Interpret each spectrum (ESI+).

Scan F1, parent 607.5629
strong (>30%): 95.0854 [C7H11+] 109.1010 [C8H13+] 607.5637 [C39H75O4+ precursor]
medium (5-30%): 97.1010 [C7H13+] 111.1166 [C8H15+] 123.1165 [C9H15+] 137.1321 [C10H17+] 267.2673 [C18H35O+]
weak (<5%): 99.0802 125.1322 [C9H17+] 151.1477 [C11H19+] 165.1633 [C12H21+] 179.1787 193.1944 249.2569 [C18H33+] 439.2020 495.2641 551.3245
Result: The ion is C39H75O4+. Likely class: Glycerolipids. Confidence 1.00. Elutes at 63.6 min.

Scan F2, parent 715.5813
strong (>30%): 433.3740 459.3628 599.5591 [C37H75O5+]
medium (5-30%): 437.3938 [C26H54NaO3+] 577.5674
weak (<5%): 411.3875 460.1663 600.6095 697.7941
Result: Likely formula C43H80O6 ([M+Na]+, ion C43H80NaO6+). Likely class: Glycerolipids. This scan alone may not settle the call. Confidence 0.93. Elutes at 65.0 min.

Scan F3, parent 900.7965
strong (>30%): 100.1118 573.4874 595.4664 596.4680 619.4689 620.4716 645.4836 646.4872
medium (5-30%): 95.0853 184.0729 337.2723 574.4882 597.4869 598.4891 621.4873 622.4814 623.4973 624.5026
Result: Best ion formula, uncertain: C57H106NO6+. Elutes at 67.9 min.

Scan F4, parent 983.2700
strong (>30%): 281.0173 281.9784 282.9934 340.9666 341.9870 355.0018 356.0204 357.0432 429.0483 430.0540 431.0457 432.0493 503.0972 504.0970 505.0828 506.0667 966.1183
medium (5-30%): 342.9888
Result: Reads as siloxane background ion. This scan alone may not settle the call. Confidence 0.93. Elutes at 66.4 min.

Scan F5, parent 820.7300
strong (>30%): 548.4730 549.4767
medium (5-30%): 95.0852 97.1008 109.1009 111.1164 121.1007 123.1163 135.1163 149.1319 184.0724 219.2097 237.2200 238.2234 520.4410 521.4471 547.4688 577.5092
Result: Low-mass fragments fit 149.1319 C11H17+, 135.1163 C10H15+, 123.1163 C9H15+, 121.1007 C9H13+, 111.1164 C8H15+, 109.1009 C8H13+, 97.1008 C7H13+, 95.0852 C7H11+. Formula: undetermined. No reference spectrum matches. Elutes at 67.7 min.

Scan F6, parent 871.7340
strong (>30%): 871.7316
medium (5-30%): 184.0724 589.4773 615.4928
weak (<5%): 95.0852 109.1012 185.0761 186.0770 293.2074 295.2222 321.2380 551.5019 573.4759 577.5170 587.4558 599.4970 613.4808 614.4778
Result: Low-mass fragments fit 109.1012 C8H13+, 95.0852 C7H11+. Formula: undetermined. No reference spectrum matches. Elutes at 66.0 min.

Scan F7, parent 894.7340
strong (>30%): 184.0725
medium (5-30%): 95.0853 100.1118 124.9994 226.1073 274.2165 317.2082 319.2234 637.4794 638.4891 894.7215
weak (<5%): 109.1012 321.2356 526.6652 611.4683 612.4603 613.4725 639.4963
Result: Low-mass fragments fit 100.1118 C6H14N+, 95.0853 C7H11+. Formula: undetermined. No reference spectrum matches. Elutes at 66.2 min.

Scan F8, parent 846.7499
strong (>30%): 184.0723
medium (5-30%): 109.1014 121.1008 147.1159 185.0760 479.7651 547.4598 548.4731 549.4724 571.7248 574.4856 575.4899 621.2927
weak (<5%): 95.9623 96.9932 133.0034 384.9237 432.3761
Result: Low-mass fragments fit 147.1159 C11H15+, 121.1008 C9H13+, 109.1014 C8H13+. Formula: undetermined. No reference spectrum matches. Elutes at 67.8 min.

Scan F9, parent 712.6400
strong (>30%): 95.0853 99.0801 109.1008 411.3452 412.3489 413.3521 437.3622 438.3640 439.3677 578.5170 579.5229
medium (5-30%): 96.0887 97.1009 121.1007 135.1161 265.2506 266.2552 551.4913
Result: Best ion formula, uncertain: C43H86NO6+. Elutes at 64.9 min.

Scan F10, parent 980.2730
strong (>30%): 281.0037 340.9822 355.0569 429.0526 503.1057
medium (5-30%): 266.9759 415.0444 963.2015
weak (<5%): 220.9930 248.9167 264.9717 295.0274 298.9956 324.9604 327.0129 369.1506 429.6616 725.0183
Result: Reads as siloxane background ion. This scan alone may not settle the call. Confidence 0.93. Elutes at 66.4 min.

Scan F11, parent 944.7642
strong (>30%): 599.5771 [C41H75O2+] 927.8179
medium (5-30%): 623.5812 647.5531
weak (<5%): 293.2335 311.2364 337.2899 597.5804 601.5612 625.5552 649.5908 909.7927 928.6484
Result: Likely formula C61H98O6 ([M+NH4]+, ion C61H102NO6+). Likely class: Glycerolipids. This scan alone may not settle the call. Confidence 0.93. Elutes at 67.7 min.

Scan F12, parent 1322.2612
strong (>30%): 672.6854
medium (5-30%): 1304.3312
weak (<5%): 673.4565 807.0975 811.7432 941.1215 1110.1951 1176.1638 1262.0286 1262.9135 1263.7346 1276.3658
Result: Best ion formula, uncertain: C84H166N2NaO6+. This ion alone may not settle the call. Much of the strong signal is not assigned to this ion. Elutes at 64.4 min.

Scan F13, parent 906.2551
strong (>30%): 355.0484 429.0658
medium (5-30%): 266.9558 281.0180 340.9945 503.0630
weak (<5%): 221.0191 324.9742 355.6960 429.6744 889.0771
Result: Reads as siloxane background ion. This scan alone may not settle the call. Confidence 0.93. Elutes at 65.2 min.

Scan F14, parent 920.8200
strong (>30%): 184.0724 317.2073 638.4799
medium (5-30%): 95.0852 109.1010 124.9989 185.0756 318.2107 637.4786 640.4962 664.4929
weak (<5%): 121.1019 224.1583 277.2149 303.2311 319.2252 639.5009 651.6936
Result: Low-mass fragments fit 109.1010 C8H13+, 95.0852 C7H11+. Formula: undetermined. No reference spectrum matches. Elutes at 65.9 min.

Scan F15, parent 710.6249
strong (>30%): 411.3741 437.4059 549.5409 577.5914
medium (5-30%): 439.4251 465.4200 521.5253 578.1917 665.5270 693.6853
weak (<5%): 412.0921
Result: The ion is C43H84NO6+. This scan alone may not settle the call. Elutes at 64.8 min.

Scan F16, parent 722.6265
strong (>30%): 423.3091 [C25H43O5+] 603.5620
medium (5-30%): 409.3164 423.9414 425.3574 449.3364 575.5135 617.5514 705.6108
weak (<5%): 437.3527 589.6195
Result: Likely formula C44H80O6 ([M+NH4]+, ion C44H84NO6+). Likely class: Glycerolipids. This scan alone may not settle the call. Confidence 0.91. Elutes at 64.4 min.

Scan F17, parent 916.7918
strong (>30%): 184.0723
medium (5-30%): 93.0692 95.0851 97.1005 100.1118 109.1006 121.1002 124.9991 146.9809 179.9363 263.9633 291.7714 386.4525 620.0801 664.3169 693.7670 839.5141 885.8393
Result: Low-mass fragments fit 121.1002 C9H13+, 109.1006 C8H13+, 100.1118 C6H14N+, 97.1005 C7H13+, 95.0851 C7H11+, 93.0692 C7H9+. Formula: undetermined. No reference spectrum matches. Elutes at 65.1 min.

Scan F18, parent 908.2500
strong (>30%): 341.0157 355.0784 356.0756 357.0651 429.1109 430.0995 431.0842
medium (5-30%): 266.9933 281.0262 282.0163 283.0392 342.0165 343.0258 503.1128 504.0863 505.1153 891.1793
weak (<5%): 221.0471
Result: Reads as siloxane background ion. This scan alone may not settle the call. Confidence 0.93. Elutes at 65.2 min.

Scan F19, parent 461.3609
strong (>30%): 149.0227 [C8H5O3+]
weak (<5%): 100.1113 109.1010 255.1175 308.2582 387.1668
Result: Likely formula C29H48O4 ([M+H]+, ion C29H49O4+). Likely class: Benzene and substituted derivatives. Confidence 0.92. Elutes at 65.4 min.
Candidates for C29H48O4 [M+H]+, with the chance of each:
1-O-decyl 2-O-undecyl benzene-1,2-dicarboxylate, CCCCCCCCCCCOC(=O)c1ccccc1C(=O)OCCCCCCCCCC, p=16%
2-henicosoxycarbonylbenzoic acid, CCCCCCCCCCCCCCCCCCCCCOC(=O)c1ccccc1C(=O)O, p=10%
2-O-heptan-2-yl 1-O-tetradecyl benzene-1,2-dicarboxylate, CCCCCCCCCCCCCCOC(=O)c1ccccc1C(=O)OC(C)CCCCC, p=3%
not listed, p=71%

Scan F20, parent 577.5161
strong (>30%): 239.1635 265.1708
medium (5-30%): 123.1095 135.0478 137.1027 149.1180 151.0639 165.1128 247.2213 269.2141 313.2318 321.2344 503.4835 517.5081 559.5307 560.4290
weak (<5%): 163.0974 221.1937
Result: The ion is C37H69O4+. This scan alone may not settle the call. Elutes at 65.0 min.

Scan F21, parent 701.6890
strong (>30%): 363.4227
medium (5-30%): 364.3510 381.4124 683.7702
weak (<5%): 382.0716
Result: The ion is C46H89N2O2+. This scan alone may not settle the call. Much of the strong signal is not assigned to this ion. Elutes at 65.3 min.

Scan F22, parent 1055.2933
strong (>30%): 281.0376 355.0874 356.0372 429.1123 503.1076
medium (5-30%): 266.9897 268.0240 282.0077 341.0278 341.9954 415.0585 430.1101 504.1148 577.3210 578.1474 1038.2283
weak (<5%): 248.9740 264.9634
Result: Reads as siloxane background ion. This scan alone may not settle the call. Confidence 0.93. Elutes at 67.4 min.

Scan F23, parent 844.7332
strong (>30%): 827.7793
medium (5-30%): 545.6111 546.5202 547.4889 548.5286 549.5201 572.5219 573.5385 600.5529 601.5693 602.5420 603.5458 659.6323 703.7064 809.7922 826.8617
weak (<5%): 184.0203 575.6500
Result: Best ion formula, uncertain: C53H98NO6+. Much of the strong signal is not assigned to this ion. Elutes at 67.0 min.

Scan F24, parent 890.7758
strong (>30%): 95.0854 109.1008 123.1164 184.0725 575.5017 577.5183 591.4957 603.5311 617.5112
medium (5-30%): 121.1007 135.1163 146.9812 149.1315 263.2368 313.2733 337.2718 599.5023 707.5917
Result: Low-mass fragments fit 149.1315 C11H17+, 135.1163 C10H15+, 123.1164 C9H15+, 121.1007 C9H13+, 109.1008 C8H13+, 95.0854 C7H11+. Formula: undetermined. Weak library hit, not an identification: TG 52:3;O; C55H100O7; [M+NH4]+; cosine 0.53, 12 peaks. Elutes at 67.0 min.

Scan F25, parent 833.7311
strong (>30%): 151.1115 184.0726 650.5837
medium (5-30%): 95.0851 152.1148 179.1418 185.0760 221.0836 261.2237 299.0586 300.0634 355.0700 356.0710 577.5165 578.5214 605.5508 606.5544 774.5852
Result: Low-mass fragments fit 151.1115 C10H15O+, 95.0851 C7H11+. Formula: undetermined. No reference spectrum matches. Elutes at 67.7 min.

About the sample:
Sample origin: Mus musculus
Mass spectrometer: LTQ Orbitrap Velos
Time: 2 days
Method: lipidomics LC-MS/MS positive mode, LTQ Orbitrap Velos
Material: lung
Study: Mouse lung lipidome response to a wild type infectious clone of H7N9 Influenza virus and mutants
